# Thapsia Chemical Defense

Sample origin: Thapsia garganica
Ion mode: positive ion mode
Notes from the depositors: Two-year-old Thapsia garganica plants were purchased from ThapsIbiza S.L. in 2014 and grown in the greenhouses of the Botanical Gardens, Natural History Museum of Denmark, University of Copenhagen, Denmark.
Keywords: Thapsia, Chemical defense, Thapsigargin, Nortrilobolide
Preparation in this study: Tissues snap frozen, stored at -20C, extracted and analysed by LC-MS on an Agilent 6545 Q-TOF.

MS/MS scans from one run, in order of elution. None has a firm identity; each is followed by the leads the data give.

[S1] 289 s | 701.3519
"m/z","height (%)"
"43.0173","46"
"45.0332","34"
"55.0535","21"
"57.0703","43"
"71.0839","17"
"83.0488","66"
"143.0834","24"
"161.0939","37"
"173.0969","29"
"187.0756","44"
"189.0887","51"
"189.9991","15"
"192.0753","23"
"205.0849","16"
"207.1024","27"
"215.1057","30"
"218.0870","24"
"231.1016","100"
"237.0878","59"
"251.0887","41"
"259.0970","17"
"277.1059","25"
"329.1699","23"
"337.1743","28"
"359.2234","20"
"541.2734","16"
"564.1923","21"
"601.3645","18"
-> Tentative composition C36H54NaO12+. Confidence 0.58.
Assigned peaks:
541.2734 = C29H42NaO8+
329.1699 = C18H26NaO4+
277.1059 = C15H17O5+
259.0970 = C15H15O4+
251.0887 = C11H16NaO5+
237.0878 = C14H14NaO2+
231.1016 = C14H15O3+
215.1057 = C14H15O2+
205.0849 = C12H13O3+
189.0887 = C10H14NaO2+
187.0756 = C12H11O2+
161.0939 = C9H14NaO+
83.0488 = C5H7O+
57.0703 = C4H9+
55.0535 = C4H7+
45.0332 = C2H5O+
43.0173 = C2H3O+
Possible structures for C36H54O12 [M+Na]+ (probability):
CC=C(C)C(=O)OC1C(C)=C2C(C1OC(=O)CCCCCCC)C(C)(OC(=O)CCC)CC(OC(=O)CCC)C1(O)C2OC(=O)C1(C)O 0.15
CC=C(C)C(=O)OC1C(C)=C2C(C1OC(=O)CCCCC(C)CC)C(C)(OC(C)=O)CC(OC(=O)C(C)CC)C1(O)C2OC(=O)C1(C)O 0.04
other 0.81

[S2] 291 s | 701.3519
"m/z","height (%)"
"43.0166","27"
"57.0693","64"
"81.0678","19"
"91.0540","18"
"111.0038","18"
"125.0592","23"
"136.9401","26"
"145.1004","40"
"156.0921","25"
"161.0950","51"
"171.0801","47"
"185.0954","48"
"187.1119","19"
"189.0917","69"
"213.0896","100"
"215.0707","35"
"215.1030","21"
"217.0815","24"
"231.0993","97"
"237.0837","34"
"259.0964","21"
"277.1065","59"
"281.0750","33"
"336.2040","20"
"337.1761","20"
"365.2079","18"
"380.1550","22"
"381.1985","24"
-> Tentative composition C36H54NaO12+. This scan alone may not settle the call. Confidence 0.85.
Assigned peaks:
380.1550 = C30H20+•
365.2079 = C22H30NaO3+
337.1761 = C20H26NaO3+
336.2040 = C21H29NaO2+•
277.1065 = C15H17O5+
259.0964 = C15H15O4+
231.0993 = C12H16NaO3+
215.1030 = C12H16NaO2+
215.0707 = C13H11O3+
213.0896 = C14H13O2+
187.1119 = C13H15O+
185.0954 = C13H13O+
171.0801 = C12H11O+
161.0950 = C11H13O+
156.0921 = C12H12+•
145.1004 = C11H13+
125.0592 = C7H9O2+
91.0540 = C7H7+
57.0693 = C4H9+

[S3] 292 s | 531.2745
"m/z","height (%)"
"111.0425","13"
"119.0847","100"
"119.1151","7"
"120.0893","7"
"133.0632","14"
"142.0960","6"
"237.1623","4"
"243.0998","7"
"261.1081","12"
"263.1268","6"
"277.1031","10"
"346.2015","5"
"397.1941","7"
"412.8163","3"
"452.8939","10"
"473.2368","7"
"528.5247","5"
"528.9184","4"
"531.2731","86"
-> Tentative composition C33H39O6+. This ion alone may not settle the call. Confidence 0.88.
Assigned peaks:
531.2731 = precursor
397.1941 = C31H25+
263.1268 = C15H19O4+
243.0998 = C15H15O3+
237.1623 = C18H21+
119.0847 = C9H11+

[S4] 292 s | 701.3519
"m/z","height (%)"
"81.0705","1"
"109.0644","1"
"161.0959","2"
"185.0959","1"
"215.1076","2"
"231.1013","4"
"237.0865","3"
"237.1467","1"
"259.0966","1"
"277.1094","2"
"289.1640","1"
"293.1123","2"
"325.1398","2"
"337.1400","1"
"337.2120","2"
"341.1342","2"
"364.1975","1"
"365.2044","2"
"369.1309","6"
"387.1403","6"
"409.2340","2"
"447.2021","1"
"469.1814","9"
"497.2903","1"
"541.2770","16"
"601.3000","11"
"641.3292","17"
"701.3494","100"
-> Ion C36H54NaO12+, likely [M+Na]+ of C36H54O12; structure open. Confidence 0.89.
Assigned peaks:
701.3494 = precursor
641.3292 = C34H50NaO10+
601.3000 = C33H45O10+
497.2903 = C30H41O6+
469.1814 = C24H30NaO8+
447.2021 = C24H31O8+
409.2340 = C24H34NaO4+
387.1403 = C19H24NaO7+
341.1342 = C18H22NaO5+
337.2120 = C21H30NaO2+
337.1400 = C19H22NaO4+
325.1398 = C18H22NaO4+
289.1640 = C14H25O6+
259.0966 = C15H15O4+
237.1467 = C12H22NaO3+
231.1013 = C14H15O3+
185.0959 = C13H13O+
161.0959 = C11H13O+
109.0644 = C7H9O+
81.0705 = C6H9+
Possible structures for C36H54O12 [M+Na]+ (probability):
CC=C(C)C(=O)OC1C(C)=C2C(C1OC(=O)CCCCCCCCC)C(C)(OC(C)=O)CC(OC(=O)CCC)C1(O)C2OC(=O)C1(C)O (in silico) 0.11
CC=C(C)C(=O)OC1C(C)=C2C(C1OC(=O)CCCCCCC)C(C)(OC(=O)CCC)CC(OC(=O)CCC)C1(O)C2OC(=O)C1(C)O 0.09
CC=C(C)C(=O)OC1C(C)=C2C(C1OC(=O)CCCCC(C)CC)C(C)(OC(C)=O)CC(OC(=O)C(C)CC)C1(O)C2OC(=O)C1(C)O 0.06
other 0.74

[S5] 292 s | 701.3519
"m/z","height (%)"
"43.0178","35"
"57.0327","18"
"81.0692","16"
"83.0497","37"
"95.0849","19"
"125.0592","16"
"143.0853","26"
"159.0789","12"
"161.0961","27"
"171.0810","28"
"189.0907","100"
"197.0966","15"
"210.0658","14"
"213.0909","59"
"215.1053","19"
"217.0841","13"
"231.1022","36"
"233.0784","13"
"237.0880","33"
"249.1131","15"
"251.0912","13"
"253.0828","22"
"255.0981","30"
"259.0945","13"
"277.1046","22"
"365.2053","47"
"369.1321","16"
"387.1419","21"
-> Tentative composition C36H54NaO12+. This scan alone may not settle the call. Confidence 0.75.
Assigned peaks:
369.1321 = C21H21O6+
277.1046 = C13H18NaO5+
259.0945 = C13H16NaO4+
255.0981 = C14H16NaO3+
253.0828 = C14H14NaO3+
251.0912 = C13H15O5+
237.0880 = C14H14NaO2+
233.0784 = C11H14NaO4+
231.1022 = C14H15O3+
217.0841 = C11H14NaO3+
215.1053 = C14H15O2+
213.0909 = C14H13O2+
197.0966 = C14H13O+
189.0907 = C12H13O2+
171.0810 = C12H11O+
161.0961 = C11H13O+
143.0853 = C11H11+
125.0592 = C7H9O2+
95.0849 = C7H11+
83.0497 = C5H7O+
81.0692 = C6H9+
57.0327 = C3H5O+
43.0178 = C2H3O+

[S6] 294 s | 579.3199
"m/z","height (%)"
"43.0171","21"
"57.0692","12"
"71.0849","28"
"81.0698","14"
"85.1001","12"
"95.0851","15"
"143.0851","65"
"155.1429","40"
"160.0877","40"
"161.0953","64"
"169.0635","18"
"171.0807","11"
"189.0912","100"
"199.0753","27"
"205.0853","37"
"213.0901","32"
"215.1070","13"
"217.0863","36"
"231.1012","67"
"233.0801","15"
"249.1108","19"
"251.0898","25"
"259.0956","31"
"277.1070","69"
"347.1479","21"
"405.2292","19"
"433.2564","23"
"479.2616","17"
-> Low-mass fragments fit 155.1429 C10H19O+, 143.0851 C11H11+, 95.0851 C7H11+, 85.1001 C6H13+, 81.0698 C6H9+, 71.0849 C5H11+, 57.0692 C4H9+, 43.0171 C2H3O+.

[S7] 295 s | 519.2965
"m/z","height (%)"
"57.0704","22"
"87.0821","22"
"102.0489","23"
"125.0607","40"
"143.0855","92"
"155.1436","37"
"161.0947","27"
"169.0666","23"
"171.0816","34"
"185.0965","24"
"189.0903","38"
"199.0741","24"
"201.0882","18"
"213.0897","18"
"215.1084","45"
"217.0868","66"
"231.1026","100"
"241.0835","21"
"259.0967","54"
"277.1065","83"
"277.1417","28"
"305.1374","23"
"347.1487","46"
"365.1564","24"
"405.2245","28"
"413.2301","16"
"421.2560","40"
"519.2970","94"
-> Tentative composition C29H43O8+. May be an in-source fragment. Confidence 0.53.
Assigned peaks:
519.2970 = precursor
421.2560 = C24H37O6+
413.2301 = C25H33O5+
405.2245 = C23H33O6+
347.1487 = C19H23O6+
305.1374 = C17H21O5+
277.1417 = C16H21O4+
277.1065 = C15H17O5+
259.0967 = C15H15O4+
213.0897 = C14H13O2+
199.0741 = C13H11O2+
189.0903 = C12H13O2+
185.0965 = C13H13O+
161.0947 = C11H13O+
155.1436 = C10H19O+
143.0855 = C11H11+
57.0704 = C4H9+

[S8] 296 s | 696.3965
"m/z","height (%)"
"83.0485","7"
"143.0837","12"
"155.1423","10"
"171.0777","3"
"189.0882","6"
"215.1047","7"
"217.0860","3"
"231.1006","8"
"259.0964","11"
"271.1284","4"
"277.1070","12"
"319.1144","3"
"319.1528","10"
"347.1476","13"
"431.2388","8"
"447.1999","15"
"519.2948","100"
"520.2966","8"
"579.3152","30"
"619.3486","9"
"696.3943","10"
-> [M+NH4]+ of C36H54O12; a weak lead is CC=C(C)C(=O)OC1C(C)=C2C(C1OC(=O)CCCCCCC)C(C)(OC(=O)CCC)CC(OC(=O)CCC)C1(O)C2OC(=O)C1(C)O or something close to it. Confidence 0.51.
Assigned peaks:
696.3943 = precursor
619.3486 = C34H51O10+
579.3152 = C31H47O10+
519.2948 = C29H43O8+
447.1999 = C24H31O8+
347.1476 = C19H23O6+
319.1528 = C18H23O5+
277.1070 = C15H17O5+
259.0964 = C15H15O4+
231.1006 = C14H15O3+
155.1423 = C10H19O+
83.0485 = C5H7O+
Possible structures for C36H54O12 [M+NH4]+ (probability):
CC=C(C)C(=O)OC1C(C)=C2C(C1OC(=O)CCCCCCC)C(C)(OC(=O)CCC)CC(OC(=O)CCC)C1(O)C2OC(=O)C1(C)O 0.08
CC=C(C)C(=O)OC1C(C)=C2C(C1OC(=O)CCCCCCCCC)C(C)(OC(C)=O)CC(OC(=O)CCC)C1(O)C2OC(=O)C1(C)O (in silico) 0.05
CC=C(C)C(=O)OC1C(C)=C2C(C1OC(=O)CCCCC(C)CC)C(C)(OC(C)=O)CC(OC(=O)C(C)CC)C1(O)C2OC(=O)C1(C)O 0.03
other 0.84

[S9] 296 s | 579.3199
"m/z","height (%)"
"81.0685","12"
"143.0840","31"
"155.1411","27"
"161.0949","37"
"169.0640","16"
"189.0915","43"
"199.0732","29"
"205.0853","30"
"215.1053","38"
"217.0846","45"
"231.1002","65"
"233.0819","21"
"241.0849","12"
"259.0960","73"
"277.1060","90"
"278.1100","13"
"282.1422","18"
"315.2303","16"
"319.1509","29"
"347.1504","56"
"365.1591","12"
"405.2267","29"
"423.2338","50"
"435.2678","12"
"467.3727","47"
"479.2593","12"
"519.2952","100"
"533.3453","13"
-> Ion C31H47O10+, likely [M+H]+ of C31H46O10; structure open. Confidence 0.75.
Assigned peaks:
519.2952 = C29H43O8+
405.2267 = C23H33O6+
365.1591 = C19H25O7+
315.2303 = C21H31O2+
277.1060 = C15H17O5+
259.0960 = C15H15O4+
241.0849 = C15H13O3+
231.1002 = C14H15O3+
217.0846 = C13H13O3+
215.1053 = C14H15O2+
205.0853 = C12H13O3+
189.0915 = C12H13O2+
169.0640 = C12H9O+
161.0949 = C11H13O+

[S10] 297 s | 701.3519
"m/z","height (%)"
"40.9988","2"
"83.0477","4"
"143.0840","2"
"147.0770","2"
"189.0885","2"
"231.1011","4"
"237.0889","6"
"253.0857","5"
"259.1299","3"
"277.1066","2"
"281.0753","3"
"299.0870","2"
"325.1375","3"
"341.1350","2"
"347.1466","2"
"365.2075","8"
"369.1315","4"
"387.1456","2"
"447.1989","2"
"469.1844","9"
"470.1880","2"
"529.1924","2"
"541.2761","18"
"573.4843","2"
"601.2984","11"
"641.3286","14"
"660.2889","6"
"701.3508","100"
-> Ion C36H54NaO12+, likely [M+Na]+ of C36H54O12; structure open. Confidence 0.87.
Assigned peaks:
701.3508 = precursor
641.3286 = C34H50NaO10+
469.1844 = C24H30NaO8+
365.2075 = C22H30NaO3+
341.1350 = C18H22NaO5+
299.0870 = C15H16NaO5+
277.1066 = C15H17O5+
259.1299 = C14H20NaO3+
253.0857 = C16H13O3+
237.0889 = C14H14NaO2+
231.1011 = C14H15O3+
189.0885 = C10H14NaO2+
147.0770 = C8H12NaO+
40.9988 = H2NaO+
Possible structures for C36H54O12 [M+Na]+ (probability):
CC=C(C)C(=O)OC1C(C)=C2C(C1OC(=O)CCCCCCCCC)C(C)(OC(C)=O)CC(OC(=O)CCC)C1(O)C2OC(=O)C1(C)O (in silico) 0.11
CC=C(C)C(=O)OC1C(C)=C2C(C1OC(=O)CCCCCCC)C(C)(OC(=O)CCC)CC(OC(=O)CCC)C1(O)C2OC(=O)C1(C)O 0.09
CC=C(C)C(=O)OC1C(C)=C2C(C1OC(=O)CCCCC(C)CC)C(C)(OC(C)=O)CC(OC(=O)C(C)CC)C1(O)C2OC(=O)C1(C)O 0.06
other 0.74

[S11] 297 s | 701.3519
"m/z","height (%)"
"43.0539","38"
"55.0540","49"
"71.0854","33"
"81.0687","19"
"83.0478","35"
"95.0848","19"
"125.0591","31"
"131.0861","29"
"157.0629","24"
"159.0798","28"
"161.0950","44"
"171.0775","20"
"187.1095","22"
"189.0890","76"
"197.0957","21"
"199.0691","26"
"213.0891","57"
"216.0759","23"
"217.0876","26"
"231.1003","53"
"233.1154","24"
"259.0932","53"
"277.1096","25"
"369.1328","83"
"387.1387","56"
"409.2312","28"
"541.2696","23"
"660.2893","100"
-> Tentative composition C36H54NaO12+. Confidence 0.58.
Assigned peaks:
387.1387 = C19H24NaO7+
369.1328 = C21H21O6+
259.0932 = C13H16NaO4+
231.1003 = C14H15O3+
216.0759 = C11H13NaO3+•
213.0891 = C12H14NaO2+
197.0957 = C14H13O+
189.0890 = C10H14NaO2+
187.1095 = C11H16NaO+
171.0775 = C10H12NaO+
161.0950 = C11H13O+
159.0798 = C11H11O+
157.0629 = C9H10NaO+
131.0861 = C10H11+
125.0591 = C7H9O2+
95.0848 = C7H11+
81.0687 = C6H9+
71.0854 = C5H11+
55.0540 = C4H7+
43.0539 = C3H7+
Possible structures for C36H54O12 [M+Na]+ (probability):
CC=C(C)C(=O)OC1C(C)=C2C(C1OC(=O)CCCCCCC)C(C)(OC(=O)CCC)CC(OC(=O)CCC)C1(O)C2OC(=O)C1(C)O 0.21
other 0.79

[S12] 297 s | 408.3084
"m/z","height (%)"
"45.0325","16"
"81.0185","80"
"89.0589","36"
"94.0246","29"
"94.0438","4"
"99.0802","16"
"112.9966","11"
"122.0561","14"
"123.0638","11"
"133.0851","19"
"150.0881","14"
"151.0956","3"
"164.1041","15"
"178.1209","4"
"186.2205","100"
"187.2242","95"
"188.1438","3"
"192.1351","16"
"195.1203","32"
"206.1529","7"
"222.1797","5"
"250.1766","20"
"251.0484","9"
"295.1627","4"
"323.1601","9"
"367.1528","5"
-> Low-mass fragments fit 99.0802 C6H11O+, 89.0589 C4H9O2+.

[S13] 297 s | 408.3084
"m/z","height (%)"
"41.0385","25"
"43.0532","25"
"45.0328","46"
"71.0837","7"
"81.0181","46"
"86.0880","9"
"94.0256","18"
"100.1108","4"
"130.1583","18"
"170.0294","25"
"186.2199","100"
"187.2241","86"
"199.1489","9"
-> Low-mass fragments fit 130.1583 C8H20N+, 45.0328 C2H5O+, 41.0385 C3H5+.

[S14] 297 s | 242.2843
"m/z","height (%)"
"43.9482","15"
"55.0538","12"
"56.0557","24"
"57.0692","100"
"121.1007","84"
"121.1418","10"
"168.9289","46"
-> The ion is C16H36N+.

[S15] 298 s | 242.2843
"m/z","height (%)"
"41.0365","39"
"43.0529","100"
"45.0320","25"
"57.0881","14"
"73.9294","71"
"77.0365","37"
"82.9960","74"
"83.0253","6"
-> The ion is C16H36N+. Much of the strong signal is not assigned to this ion.

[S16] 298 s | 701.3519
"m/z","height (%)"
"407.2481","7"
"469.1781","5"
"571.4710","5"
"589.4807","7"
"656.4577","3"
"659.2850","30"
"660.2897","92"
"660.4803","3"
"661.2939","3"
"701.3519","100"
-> Tentative composition C36H54NaO12+. This scan alone may not settle the call. Much of the strong signal is not assigned to this ion.

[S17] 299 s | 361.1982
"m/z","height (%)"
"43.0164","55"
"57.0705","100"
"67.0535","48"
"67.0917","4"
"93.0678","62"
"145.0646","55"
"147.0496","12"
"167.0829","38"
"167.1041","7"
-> [M+Na]+ of C19H30O5; probably Dodecyl gallate, CCCCCCCCCCCCOC(=O)c1cc(O)c(O)c(O)c1 or a near isomer. Confidence 0.82.
Assigned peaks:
167.1041 = C8H16NaO2+
145.0646 = C10H9O+
67.0535 = C5H7+
57.0705 = C4H9+
Possible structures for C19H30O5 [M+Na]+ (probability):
Dodecyl gallate, CCCCCCCCCCCCOC(=O)c1cc(O)c(O)c(O)c1 0.82
other 0.18

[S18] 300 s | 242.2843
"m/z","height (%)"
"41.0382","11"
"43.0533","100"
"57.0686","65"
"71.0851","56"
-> The ion is C16H36N+. This scan alone may not settle the call. Confidence 0.98.
Assigned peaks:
71.0851 = C5H11+
43.0533 = C3H7+
41.0382 = C3H5+

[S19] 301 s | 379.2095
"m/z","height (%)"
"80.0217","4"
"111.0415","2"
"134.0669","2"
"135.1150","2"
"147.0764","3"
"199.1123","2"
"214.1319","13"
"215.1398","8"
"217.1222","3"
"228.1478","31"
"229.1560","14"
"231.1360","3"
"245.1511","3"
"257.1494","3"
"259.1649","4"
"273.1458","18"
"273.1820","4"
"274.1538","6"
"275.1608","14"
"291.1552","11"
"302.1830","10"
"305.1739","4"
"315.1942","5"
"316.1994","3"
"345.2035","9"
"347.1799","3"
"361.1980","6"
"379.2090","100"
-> Ion C19H32NaO6+, likely [M+Na]+ of C19H32O6; structure open. Confidence 0.76.
Assigned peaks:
379.2090 = precursor
361.1980 = C19H30NaO5+
305.1739 = C18H25O4+
302.1830 = C17H27NaO3+•
291.1552 = C15H24NaO4+
275.1608 = C15H24NaO3+
274.1538 = C15H23NaO3+•
273.1820 = C16H26NaO2+
273.1458 = C15H22NaO3+
259.1649 = C15H24NaO2+
257.1494 = C15H22NaO2+
245.1511 = C14H22NaO2+
231.1360 = C13H20NaO2+
229.1560 = C14H22NaO+
228.1478 = C14H21NaO+•
215.1398 = C13H20NaO+
214.1319 = C13H19NaO+•
199.1123 = C14H15O+
111.0415 = C4H8NaO2+
